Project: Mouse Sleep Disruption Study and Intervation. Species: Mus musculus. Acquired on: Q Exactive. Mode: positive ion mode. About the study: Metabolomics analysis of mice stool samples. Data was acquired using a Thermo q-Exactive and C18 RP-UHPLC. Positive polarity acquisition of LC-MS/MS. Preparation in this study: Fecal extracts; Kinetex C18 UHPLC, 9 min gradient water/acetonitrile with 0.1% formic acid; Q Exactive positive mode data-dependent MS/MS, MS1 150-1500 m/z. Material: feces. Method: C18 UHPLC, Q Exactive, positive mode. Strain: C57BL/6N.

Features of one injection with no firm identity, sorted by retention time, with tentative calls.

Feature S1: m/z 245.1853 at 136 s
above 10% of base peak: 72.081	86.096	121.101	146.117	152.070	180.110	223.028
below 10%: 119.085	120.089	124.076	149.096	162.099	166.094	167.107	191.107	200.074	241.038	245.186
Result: Likely formula C12H24N2O3 ([M+H]+, ion C12H25N2O3+). Estimated probability 0.98.
Structure candidates for C12H24N2O3 [M+H]+, most likely first: COC(=O)C(CC(C)C)NC(=O)C(N)C(C)C (0.11); not listed (0.89)
Fragment ions: m/z 72.081 C4H10N+; m/z 86.096 C5H12N+; m/z 119.085 C9H11+; m/z 121.101 C9H13+; m/z 124.076 C7H10NO+; m/z 146.117 C7H16NO2+; m/z 149.096 C10H13O+; m/z 167.107 C10H15O2+; m/z 245.186 precursor

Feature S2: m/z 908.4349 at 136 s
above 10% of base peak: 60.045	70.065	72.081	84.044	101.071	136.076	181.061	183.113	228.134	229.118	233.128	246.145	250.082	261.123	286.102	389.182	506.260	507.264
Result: Ion formula probably C40H62N9O15+. Estimated probability 0.57.
Fragment ions: m/z 60.045 C2H6NO+; m/z 70.065 C4H8N+; m/z 72.081 C4H10N+; m/z 84.044 C4H6NO+; m/z 101.071 C4H9N2O+; m/z 136.076 C8H10NO+; m/z 181.061 C8H9N2O3+; m/z 183.113 C9H15N2O2+; m/z 228.134 C10H18N3O3+; m/z 229.118 C10H17N2O4+; m/z 233.128 C13H17N2O2+; m/z 250.082 C11H12N3O4+; m/z 261.123 C14H17N2O3+; m/z 286.102 C11H16N3O6+

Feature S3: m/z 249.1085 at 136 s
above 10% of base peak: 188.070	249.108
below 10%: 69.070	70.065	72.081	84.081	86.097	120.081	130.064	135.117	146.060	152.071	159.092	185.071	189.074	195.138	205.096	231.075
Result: Low-mass fragments fit 135.117 C10H15+, 130.064 C9H8N+, 86.097 C5H12N+, 84.081 C5H10N+, 72.081 C4H10N+, 70.065 C4H8N+, 69.070 C5H9+. Often a marker: 86.097 (leucine or isoleucine immonium), 84.081 (lysine or pipecolate immonium); isomers are possible. Formula: undetermined. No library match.

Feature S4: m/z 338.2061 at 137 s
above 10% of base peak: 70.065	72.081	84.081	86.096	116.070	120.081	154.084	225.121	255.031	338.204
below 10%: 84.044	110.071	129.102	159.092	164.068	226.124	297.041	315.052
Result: Likely formula C15H29N3O4 ([M+Na]+, ion C15H29N3NaO4+). Estimated probability 0.82.
Fragment ions: m/z 70.065 C4H8N+; m/z 72.081 C4H10N+; m/z 84.044 C4H6NO+; m/z 84.081 C5H10N+; m/z 86.096 C5H12N+; m/z 110.071 C5H8N3+; m/z 116.070 C5H10NO2+; m/z 129.102 C6H13N2O+; m/z 154.084 C6H13NNaO2+; m/z 159.092 C10H11N2+; m/z 164.068 C7H11NNaO2+; m/z 225.121 C9H18N2NaO3+; m/z 338.204 precursor

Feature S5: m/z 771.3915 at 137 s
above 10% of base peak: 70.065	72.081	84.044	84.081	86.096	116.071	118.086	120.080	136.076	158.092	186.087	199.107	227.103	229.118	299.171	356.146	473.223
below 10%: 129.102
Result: Ion formula probably C33H55N8O13+. A better scan would help confirm this. Estimated probability 0.67.
Fragment ions: m/z 70.065 C4H8N+; m/z 72.081 C4H10N+; m/z 84.044 C4H6NO+; m/z 84.081 C5H10N+; m/z 86.096 C5H12N+; m/z 116.071 C5H10NO2+; m/z 118.086 C5H12NO2+; m/z 129.102 C6H13N2O+; m/z 136.076 C8H10NO+; m/z 158.092 C6H12N3O2+; m/z 186.087 C7H12N3O3+; m/z 199.107 C9H15N2O3+

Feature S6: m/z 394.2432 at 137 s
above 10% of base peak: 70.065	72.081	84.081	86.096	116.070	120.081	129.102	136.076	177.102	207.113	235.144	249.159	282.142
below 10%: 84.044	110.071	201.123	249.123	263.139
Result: Low-mass fragments fit 116.070 C5H10NO2+, 86.096 C5H12N+, 84.081 C5H10N+, 84.044 C4H6NO+, 72.081 C4H10N+, 70.065 C4H8N+. Often a marker: 86.096 (leucine or isoleucine immonium), 84.081 (lysine or pipecolate immonium), 70.065 (proline immonium); isomers are possible. Formula: undetermined. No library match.

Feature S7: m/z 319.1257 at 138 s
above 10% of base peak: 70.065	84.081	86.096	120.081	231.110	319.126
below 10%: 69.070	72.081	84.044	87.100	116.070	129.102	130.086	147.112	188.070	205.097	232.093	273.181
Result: Ion formula probably C14H20N2NaO5+. Estimated probability 0.59.
Fragment ions: m/z 69.070 C5H9+; m/z 70.065 C4H8N+; m/z 72.081 C4H10N+; m/z 84.044 C4H6NO+; m/z 84.081 C5H10N+; m/z 86.096 C5H12N+; m/z 116.070 C5H10NO2+; m/z 129.102 C6H13N2O+; m/z 130.086 C6H12NO2+; m/z 147.112 C6H15N2O2+; m/z 188.070 C11H10NO2+; m/z 205.097 C11H13N2O2+; m/z 231.110 C11H16N2NaO2+; m/z 232.093 C11H15NNaO3+; m/z 319.126 precursor

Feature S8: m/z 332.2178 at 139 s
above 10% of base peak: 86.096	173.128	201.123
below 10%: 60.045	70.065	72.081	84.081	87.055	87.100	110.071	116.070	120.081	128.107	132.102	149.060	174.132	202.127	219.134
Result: Tentatively Ser-Ile-Leu, CCC(C)C(NC(=O)C(N)CO)C(=O)NC(CC(C)C)C(=O)O or a related isomer (C15H29N3O5, [M+H]+). Likely class: Carboxylic acids and derivatives. Estimated probability 0.51.
Structure candidates for C15H29N3O5 [M+H]+, most likely first: Ser-Ile-Ile, CCC(C)C(NC(=O)C(NC(=O)C(N)CO)C(C)CC)C(=O)O (0.16); Ser-Ile-Leu, CCC(C)C(NC(=O)C(N)CO)C(=O)NC(CC(C)C)C(=O)O (0.10); Ser-Leu-Leu, CC(C)CC(NC(=O)C(CC(C)C)NC(=O)C(N)CO)C(=O)O (0.04); Ser-Leu-Ile, CCC(C)C(NC(=O)C(CC(C)C)NC(=O)C(N)CO)C(=O)O (0.04); not listed (0.66)
Fragment ions: m/z 60.045 C2H6NO+; m/z 70.065 C4H8N+; m/z 72.081 C4H10N+; m/z 84.081 C5H10N+; m/z 86.096 C5H12N+; m/z 87.055 C3H7N2O+; m/z 128.107 C7H14NO+; m/z 132.102 C6H14NO2+; m/z 149.060 C9H9O2+; m/z 173.128 C8H17N2O2+; m/z 201.123 C9H17N2O3+

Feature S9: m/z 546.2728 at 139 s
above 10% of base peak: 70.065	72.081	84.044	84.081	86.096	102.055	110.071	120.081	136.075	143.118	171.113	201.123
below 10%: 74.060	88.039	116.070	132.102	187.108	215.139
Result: Likely formula C23H39N5O10 ([M+H]+, ion C23H40N5O10+). Estimated probability 0.78.
Fragment ions: m/z 70.065 C4H8N+; m/z 72.081 C4H10N+; m/z 74.060 C3H8NO+; m/z 84.044 C4H6NO+; m/z 84.081 C5H10N+; m/z 86.096 C5H12N+; m/z 88.039 C3H6NO2+; m/z 102.055 C4H8NO2+; m/z 110.071 C5H8N3+; m/z 116.070 C5H10NO2+; m/z 132.102 C6H14NO2+; m/z 136.075 C8H10NO+; m/z 143.118 C7H15N2O+; m/z 171.113 C8H15N2O2+; m/z 187.108 C8H15N2O3+; m/z 201.123 C9H17N2O3+; m/z 215.139 C10H19N2O3+

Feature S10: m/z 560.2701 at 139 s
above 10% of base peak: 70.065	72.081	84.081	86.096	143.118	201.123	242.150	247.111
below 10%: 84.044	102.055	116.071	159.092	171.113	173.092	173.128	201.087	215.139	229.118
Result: Ion formula probably C25H39N5NaO8+. This ion alone may not settle the call. Estimated probability 0.71.
Fragment ions: m/z 70.065 C4H8N+; m/z 72.081 C4H10N+; m/z 84.044 C4H6NO+; m/z 84.081 C5H10N+; m/z 86.096 C5H12N+; m/z 102.055 C4H8NO2+; m/z 116.071 C5H10NO2+; m/z 143.118 C7H15N2O+; m/z 159.092 C10H11N2+; m/z 171.113 C8H15N2O2+; m/z 173.092 C7H13N2O3+; m/z 173.128 C8H17N2O2+; m/z 201.087 C8H13N2O4+; m/z 201.123 C9H17N2O3+

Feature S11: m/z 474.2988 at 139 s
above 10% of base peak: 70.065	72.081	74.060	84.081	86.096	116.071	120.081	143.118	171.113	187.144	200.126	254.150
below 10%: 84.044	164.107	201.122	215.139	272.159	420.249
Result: Low-mass fragments fit 116.071 C5H10NO2+, 86.096 C5H12N+, 84.081 C5H10N+, 84.044 C4H6NO+, 74.060 C3H8NO+, 72.081 C4H10N+, 70.065 C4H8N+. Often a marker: 86.096 (leucine or isoleucine immonium), 84.081 (lysine or pipecolate immonium), 70.065 (proline immonium); isomers are possible. Formula: undetermined. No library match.

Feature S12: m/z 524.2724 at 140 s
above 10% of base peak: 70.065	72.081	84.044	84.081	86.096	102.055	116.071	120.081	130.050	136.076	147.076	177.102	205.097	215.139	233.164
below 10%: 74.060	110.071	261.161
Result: Likely formula C27H39N3O6 ([M+Na]+, ion C27H39N3NaO6+). This ion alone may not settle the call. Estimated probability 0.78.
Fragment ions: m/z 70.065 C4H8N+; m/z 72.081 C4H10N+; m/z 74.060 C3H8NO+; m/z 84.044 C4H6NO+; m/z 84.081 C5H10N+; m/z 86.096 C5H12N+; m/z 102.055 C4H8NO2+; m/z 110.071 C5H8N3+; m/z 116.071 C5H10NO2+; m/z 130.050 C5H8NO3+; m/z 136.076 C8H10NO+; m/z 147.076 C5H11N2O3+; m/z 177.102 C10H13N2O+; m/z 205.097 C11H13N2O2+; m/z 233.164 C14H21N2O+

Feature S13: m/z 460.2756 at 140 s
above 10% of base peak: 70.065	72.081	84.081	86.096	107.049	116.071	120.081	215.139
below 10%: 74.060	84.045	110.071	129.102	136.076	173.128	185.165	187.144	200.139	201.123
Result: Ion formula probably C20H38N5O7+. A better scan would help confirm this. Estimated probability 0.64.
Fragment ions: m/z 70.065 C4H8N+; m/z 72.081 C4H10N+; m/z 74.060 C3H8NO+; m/z 84.045 C4H6NO+; m/z 84.081 C5H10N+; m/z 86.096 C5H12N+; m/z 107.049 C7H7O+; m/z 110.071 C5H8N3+; m/z 116.071 C5H10NO2+; m/z 129.102 C6H13N2O+; m/z 136.076 C8H10NO+; m/z 173.128 C8H17N2O2+; m/z 185.165 C10H21N2O+; m/z 187.144 C9H19N2O2+; m/z 200.139 C9H18N3O2+; m/z 201.123 C9H17N2O3+; m/z 215.139 C10H19N2O3+

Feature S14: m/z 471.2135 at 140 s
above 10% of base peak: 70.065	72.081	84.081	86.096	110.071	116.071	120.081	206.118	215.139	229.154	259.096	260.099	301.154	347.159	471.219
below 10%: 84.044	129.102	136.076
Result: Low-mass fragments fit 116.071 C5H10NO2+, 86.096 C5H12N+, 84.081 C5H10N+, 84.044 C4H6NO+, 72.081 C4H10N+, 70.065 C4H8N+. Often a marker: 86.096 (leucine or isoleucine immonium), 84.081 (lysine or pipecolate immonium), 70.065 (proline immonium); isomers are possible. Formula: undetermined. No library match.

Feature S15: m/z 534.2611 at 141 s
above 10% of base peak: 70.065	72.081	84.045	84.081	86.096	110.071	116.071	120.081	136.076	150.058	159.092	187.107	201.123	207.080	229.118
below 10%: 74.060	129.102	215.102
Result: Likely formula C22H39N5O8S ([M+H]+, ion C22H40N5O8S+). A better scan would help confirm this. Estimated probability 0.84.
Fragment ions: m/z 70.065 C4H8N+; m/z 72.081 C4H10N+; m/z 74.060 C3H8NO+; m/z 84.045 C4H6NO+; m/z 84.081 C5H10N+; m/z 86.096 C5H12N+; m/z 110.071 C5H8N3+; m/z 116.071 C5H10NO2+; m/z 129.102 C6H13N2O+; m/z 136.076 C8H10NO+; m/z 150.058 C5H12NO2S+; m/z 159.092 C10H11N2+; m/z 187.107 C8H15N2O3+; m/z 201.123 C9H17N2O3+; m/z 215.102 C9H15N2O4+; m/z 229.118 C10H17N2O4+

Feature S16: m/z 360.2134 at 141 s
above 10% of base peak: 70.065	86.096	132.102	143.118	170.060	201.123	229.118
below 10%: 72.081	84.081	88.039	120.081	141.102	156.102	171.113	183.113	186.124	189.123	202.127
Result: Tentatively Leu-Asp-Ile, CCC(C)C(NC(=O)C(CC(=O)O)NC(=O)C(N)CC(C)C)C(=O)O or a related isomer (C16H29N3O6, [M+H]+). Estimated probability 0.50.
Structure candidates for C16H29N3O6 [M+H]+, most likely first: Ile-Asp-Ile, CCC(C)C(N)C(=O)NC(CC(=O)O)C(=O)NC(C(=O)O)C(C)CC (0.13); Leu-Asp-Ile, CCC(C)C(NC(=O)C(CC(=O)O)NC(=O)C(N)CC(C)C)C(=O)O (0.08); Ile-Asp-Leu, CCC(C)C(N)C(=O)NC(CC(=O)O)C(=O)NC(CC(C)C)C(=O)O (0.06); Leu-Asp-Leu, CC(C)CC(N)C(=O)NC(CC(=O)O)C(=O)NC(CC(C)C)C(=O)O (0.06); not listed (0.67)
Fragment ions: m/z 70.065 C4H8N+; m/z 72.081 C4H10N+; m/z 84.081 C5H10N+; m/z 86.096 C5H12N+; m/z 132.102 C6H14NO2+; m/z 141.102 C7H13N2O+; m/z 143.118 C7H15N2O+; m/z 156.102 C8H14NO2+; m/z 170.060 C11H8NO+; m/z 183.113 C9H15N2O2+; m/z 189.123 C8H17N2O3+; m/z 201.123 C9H17N2O3+; m/z 229.118 C10H17N2O4+

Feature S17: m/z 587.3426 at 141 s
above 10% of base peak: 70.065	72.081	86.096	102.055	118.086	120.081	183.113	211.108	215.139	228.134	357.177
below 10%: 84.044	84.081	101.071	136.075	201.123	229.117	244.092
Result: Ion formula probably C26H47N6O9+. Estimated probability 0.61.
Fragment ions: m/z 70.065 C4H8N+; m/z 72.081 C4H10N+; m/z 84.044 C4H6NO+; m/z 84.081 C5H10N+; m/z 86.096 C5H12N+; m/z 101.071 C4H9N2O+; m/z 102.055 C4H8NO2+; m/z 118.086 C5H12NO2+; m/z 136.075 C8H10NO+; m/z 183.113 C9H15N2O2+; m/z 201.123 C9H17N2O3+; m/z 211.108 C10H15N2O3+; m/z 215.139 C10H19N2O3+; m/z 228.134 C10H18N3O3+; m/z 229.117 C10H17N2O4+; m/z 244.092 C9H14N3O5+; m/z 357.177 C15H25N4O6+

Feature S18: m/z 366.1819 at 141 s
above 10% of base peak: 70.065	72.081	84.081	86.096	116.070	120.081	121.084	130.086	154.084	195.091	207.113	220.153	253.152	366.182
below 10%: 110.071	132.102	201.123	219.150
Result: Likely formula C21H23N3O3 ([M+H]+, ion C21H24N3O3+). A better scan would help confirm this. Estimated probability 0.89.
Fragment ions: m/z 70.065 C4H8N+; m/z 72.081 C4H10N+; m/z 84.081 C5H10N+; m/z 86.096 C5H12N+; m/z 110.071 C5H8N3+; m/z 116.070 C5H10NO2+; m/z 130.086 C6H12NO2+; m/z 132.102 C6H14NO2+; m/z 195.091 C13H11N2+; m/z 201.123 C9H17N2O3+; m/z 207.113 C11H15N2O2+; m/z 219.150 C13H19N2O+; m/z 366.182 precursor

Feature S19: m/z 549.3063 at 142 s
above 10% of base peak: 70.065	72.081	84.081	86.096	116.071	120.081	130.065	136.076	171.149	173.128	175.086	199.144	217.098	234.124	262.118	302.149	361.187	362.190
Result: Low-mass fragments fit 130.065 C9H8N+, 116.071 C5H10NO2+, 86.096 C5H12N+, 84.081 C5H10N+, 72.081 C4H10N+, 70.065 C4H8N+. Often a marker: 86.096 (leucine or isoleucine immonium), 70.065 (proline immonium); isomers are possible. Formula: undetermined. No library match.

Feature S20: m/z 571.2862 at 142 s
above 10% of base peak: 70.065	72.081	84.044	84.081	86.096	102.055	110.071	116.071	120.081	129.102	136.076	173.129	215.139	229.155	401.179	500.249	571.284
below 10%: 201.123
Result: Low-mass fragments fit 136.076 C8H10NO+, 116.071 C5H10NO2+, 102.055 C4H8NO2+, 86.096 C5H12N+, 84.081 C5H10N+, 84.044 C4H6NO+, 72.081 C4H10N+, 70.065 C4H8N+. Often a marker: 86.096 (leucine or isoleucine immonium), 84.081 (lysine or pipecolate immonium), 84.044 (glutamate or glutamine fragment); isomers are possible. Formula: undetermined. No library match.

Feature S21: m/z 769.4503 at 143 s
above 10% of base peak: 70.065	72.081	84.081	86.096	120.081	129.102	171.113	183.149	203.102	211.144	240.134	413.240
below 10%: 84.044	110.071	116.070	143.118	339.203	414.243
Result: Low-mass fragments fit 116.070 C5H10NO2+, 86.096 C5H12N+, 84.081 C5H10N+, 84.044 C4H6NO+, 72.081 C4H10N+, 70.065 C4H8N+. Often a marker: 86.096 (leucine or isoleucine immonium), 84.081 (lysine or pipecolate immonium), 70.065 (proline immonium); isomers are possible. Formula: undetermined. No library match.

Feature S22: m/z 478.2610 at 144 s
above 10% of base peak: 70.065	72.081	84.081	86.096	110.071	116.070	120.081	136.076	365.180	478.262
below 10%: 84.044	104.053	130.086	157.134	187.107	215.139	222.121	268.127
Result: Ion formula probably C21H37N5NaO6+. This ion alone may not settle the call. Estimated probability 0.54.
Fragment ions: m/z 70.065 C4H8N+; m/z 72.081 C4H10N+; m/z 84.044 C4H6NO+; m/z 84.081 C5H10N+; m/z 86.096 C5H12N+; m/z 110.071 C5H8N3+; m/z 116.070 C5H10NO2+; m/z 130.086 C6H12NO2+; m/z 136.076 C8H10NO+; m/z 157.134 C8H17N2O+; m/z 187.107 C8H15N2O3+; m/z 222.121 C9H17N3NaO2+; m/z 478.262 precursor

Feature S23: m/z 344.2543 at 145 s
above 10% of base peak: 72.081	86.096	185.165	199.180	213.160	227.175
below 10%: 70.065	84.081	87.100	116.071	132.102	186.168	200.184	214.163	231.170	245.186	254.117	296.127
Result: Tentatively Val-Leu-Ile, CCC(C)C(NC(=O)C(CC(C)C)NC(=O)C(N)C(C)C)C(=O)O or a related isomer (C17H33N3O4, [M+H]+). Estimated probability 0.51.
Fragment ions: m/z 70.065 C4H8N+; m/z 72.081 C4H10N+; m/z 84.081 C5H10N+; m/z 86.096 C5H12N+; m/z 185.165 C10H21N2O+; m/z 199.180 C11H23N2O+; m/z 213.160 C11H21N2O2+; m/z 227.175 C12H23N2O2+; m/z 231.170 C11H23N2O3+; m/z 245.186 C12H25N2O3+

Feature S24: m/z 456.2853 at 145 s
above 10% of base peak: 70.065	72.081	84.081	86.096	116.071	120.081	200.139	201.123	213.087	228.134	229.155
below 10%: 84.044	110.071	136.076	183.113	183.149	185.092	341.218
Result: Low-mass fragments fit 116.071 C5H10NO2+, 86.096 C5H12N+, 84.081 C5H10N+, 84.044 C4H6NO+, 72.081 C4H10N+, 70.065 C4H8N+. Often a marker: 86.096 (leucine or isoleucine immonium), 70.065 (proline immonium); isomers are possible. Formula candidates: C26H38N3O4+, score 0.17. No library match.

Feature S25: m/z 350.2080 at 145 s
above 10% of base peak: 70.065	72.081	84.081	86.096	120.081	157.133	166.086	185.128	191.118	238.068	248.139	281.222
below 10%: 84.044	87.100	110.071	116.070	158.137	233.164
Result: Likely formula C18H27N3O4 ([M+H]+, ion C18H28N3O4+). Likely class: Polypeptides. Estimated probability 0.97.
Structure candidates for C18H27N3O4 [M+H]+, most likely first: Ala-Ile-Phe, CCC(C)C(NC(=O)C(C)N)C(=O)NC(Cc1ccccc1)C(=O)O (0.08); Leu-Ala-Phe, CC(C)CC(N)C(=O)NC(C)C(=O)NC(Cc1ccccc1)C(=O)O (0.05); not listed (0.87)
Fragment ions: m/z 70.065 C4H8N+; m/z 72.081 C4H10N+; m/z 84.044 C4H6NO+; m/z 84.081 C5H10N+; m/z 86.096 C5H12N+; m/z 110.071 C5H8N3+; m/z 116.070 C5H10NO2+; m/z 157.133 C8H17N2O+; m/z 166.086 C9H12NO2+; m/z 185.128 C9H17N2O2+; m/z 191.118 C11H15N2O+; m/z 233.164 C14H21N2O+; m/z 248.139 C13H18N3O2+
